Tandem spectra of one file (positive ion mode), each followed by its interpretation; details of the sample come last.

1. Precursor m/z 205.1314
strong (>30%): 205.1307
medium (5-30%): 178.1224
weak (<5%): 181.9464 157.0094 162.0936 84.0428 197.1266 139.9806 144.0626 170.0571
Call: Composition C10H18N2NaO+; not identified further. A better scan would help confirm this. Retention time: 181 s.

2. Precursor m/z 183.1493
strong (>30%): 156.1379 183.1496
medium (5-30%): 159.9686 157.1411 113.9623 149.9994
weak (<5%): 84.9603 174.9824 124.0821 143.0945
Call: Ion C10H19N2O+, likely [M+H]+ of C10H18N2O; structure open. A better scan would help confirm this. Retention time: 181 s.
Peak formulas, by exact mass: 156.1379 C9H18NO+; 183.1496 C10H19N2O+ precursor

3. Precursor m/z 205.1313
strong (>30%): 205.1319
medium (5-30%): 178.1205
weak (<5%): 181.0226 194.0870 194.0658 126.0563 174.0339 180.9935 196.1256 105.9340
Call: Composition C10H18N2NaO+; not identified further. A better scan would help confirm this. Retention time: 182 s.
Peak formulas, by exact mass: 178.1205 C9H17NNaO+; 205.1319 C10H18N2NaO+ precursor

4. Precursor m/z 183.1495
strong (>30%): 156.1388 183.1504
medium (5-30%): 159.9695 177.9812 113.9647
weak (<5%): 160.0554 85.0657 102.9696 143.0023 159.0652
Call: Ion C10H19N2O+, likely [M+H]+ of C10H18N2O; structure open. A better scan would help confirm this. Retention time: 182 s.
Peak formulas, by exact mass: 85.0657 C5H9O+; 156.1388 C9H18NO+; 183.1504 C10H19N2O+ precursor

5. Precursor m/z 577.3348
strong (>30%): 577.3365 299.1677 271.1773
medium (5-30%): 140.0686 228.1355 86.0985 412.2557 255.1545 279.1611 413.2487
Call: Tentative composition C28H45N6O7+. A better scan would help confirm this. Retention time: 187 s.
Candidates for C28H44N6O7 [M+H]+, with the chance of each: 5% CCC(C)C(NC(=O)C(N)CCC(N)=O)C(=O)NCC(=O)NC(CC(C)C)C(=O)NC(Cc1ccccc1)C(=O)O; 3% CCC(C)C(N)C(=O)NC(C)C(=O)NC(CC(N)=O)C(=O)NC(CC(C)C)C(=O)NC(Cc1ccccc1)C(=O)O (in silico); 3% CCC(C)C(NC(=O)C(C)NC(=O)C(CC(C)C)NC(=O)C(N)CC(N)=O)C(=O)NC(Cc1ccccc1)C(=O)O (in silico); 89% not listed
Peak formulas, by exact mass: 228.1355 C10H18N3O3+; 255.1545 C9H23N2O6+; 271.1773 C12H23N4O3+; 299.1677 C8H23N6O6+; 412.2557 C19H34N5O5+; 413.2487 C18H33N6O5+; 577.3365 C28H45N6O7+ precursor

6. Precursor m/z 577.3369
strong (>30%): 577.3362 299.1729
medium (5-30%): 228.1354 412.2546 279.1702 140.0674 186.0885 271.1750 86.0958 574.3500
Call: Tentative composition C28H45N6O7+. Retention time: 188 s.
Candidates for C28H44N6O7 [M+H]+, with the chance of each: 9% CCC(C)C(N)C(=O)NC(C)C(=O)NC(CC(N)=O)C(=O)NC(CC(C)C)C(=O)NC(Cc1ccccc1)C(=O)O (in silico); 3% CCC(C)C(NC(=O)C(N)CCC(N)=O)C(=O)NCC(=O)NC(CC(C)C)C(=O)NC(Cc1ccccc1)C(=O)O; 88% not listed
Peak formulas, by exact mass: 86.0958 C5H12N+; 186.0885 C7H12N3O3+; 228.1354 C10H18N3O3+; 271.1750 C12H23N4O3+; 279.1702 C15H23N2O3+; 299.1729 C13H23N4O4+; 412.2546 C19H34N5O5+; 577.3362 C28H45N6O7+ precursor

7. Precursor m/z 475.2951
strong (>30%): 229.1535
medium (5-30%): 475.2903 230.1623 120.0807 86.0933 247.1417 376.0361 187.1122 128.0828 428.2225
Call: Tentative composition C25H39N4O5+. A better scan would help confirm this. Retention time: 189 s.
Peak formulas, by exact mass: 120.0807 C8H10N+; 128.0828 C5H10N3O+; 187.1122 C13H15O+; 229.1535 C11H21N2O3+; 475.2903 C25H39N4O5+ precursor

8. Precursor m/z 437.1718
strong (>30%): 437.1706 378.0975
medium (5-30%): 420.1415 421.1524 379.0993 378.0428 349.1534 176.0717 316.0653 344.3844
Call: Tentative composition C24H25N2O6+. A better scan would help confirm this. Retention time: 189 s.
Peak formulas, by exact mass: 176.0717 C10H10NO2+; 349.1534 C21H21N2O3+; 378.0975 C21H16NO6+; 420.1415 C24H22NO6+; 437.1706 C24H25N2O6+ precursor

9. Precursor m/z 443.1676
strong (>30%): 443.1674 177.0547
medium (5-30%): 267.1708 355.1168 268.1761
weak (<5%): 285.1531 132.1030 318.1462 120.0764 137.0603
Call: Tentative composition C22H28NaO8+. Retention time: 191 s.
Peak formulas, by exact mass: 137.0603 C8H9O2+; 177.0547 C10H9O3+; 267.1708 C17H24NaO+; 443.1674 C22H28NaO8+ precursor

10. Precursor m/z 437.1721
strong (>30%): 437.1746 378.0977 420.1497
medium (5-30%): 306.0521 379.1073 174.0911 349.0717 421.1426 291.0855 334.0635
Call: Tentative composition C24H25N2O6+. A better scan would help confirm this. Retention time: 191 s.
Peak formulas, by exact mass: 174.0911 C11H12NO+; 291.0855 C15H15O6+; 349.0717 C20H13O6+; 378.0977 C21H16NO6+; 421.1426 C23H21N2O6+; 437.1746 C24H25N2O6+ precursor

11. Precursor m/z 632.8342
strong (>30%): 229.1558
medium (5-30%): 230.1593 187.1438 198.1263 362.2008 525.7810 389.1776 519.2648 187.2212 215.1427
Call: Unknown. Retention time: 193 s.

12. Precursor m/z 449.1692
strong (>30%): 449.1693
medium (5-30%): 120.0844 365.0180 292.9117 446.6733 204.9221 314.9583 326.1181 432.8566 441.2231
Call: Tentative composition C23H26N2NaO6+. This ion alone may not settle the call. Retention time: 193 s.

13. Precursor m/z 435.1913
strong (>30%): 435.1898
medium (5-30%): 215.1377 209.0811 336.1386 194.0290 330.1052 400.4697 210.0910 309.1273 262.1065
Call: Tentative composition C23H28N2NaO5+. This ion alone may not settle the call. Retention time: 194 s.
Peak formulas, by exact mass: 209.0811 C11H13O4+; 210.0910 C14H12NO+; 435.1898 C23H28N2NaO5+ precursor

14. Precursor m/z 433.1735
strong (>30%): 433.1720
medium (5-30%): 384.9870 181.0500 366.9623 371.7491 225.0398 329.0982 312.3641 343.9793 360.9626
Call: Composition C23H26N2NaO5+; not identified further. This ion alone may not settle the call. Retention time: 198 s.

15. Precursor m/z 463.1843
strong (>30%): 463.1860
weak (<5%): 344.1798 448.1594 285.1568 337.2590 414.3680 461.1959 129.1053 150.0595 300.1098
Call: Tentative composition C24H28N2NaO6+. A better scan would help confirm this. Retention time: 202 s.

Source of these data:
Source: Homo sapiens
Mass spectrometer: impact
Time: day 6
Method: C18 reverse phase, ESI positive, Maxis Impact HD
Material: feces
Extract: ethanol-water (9:1)
Clinical group: healthy
Title: Malawi Legume Study
Repository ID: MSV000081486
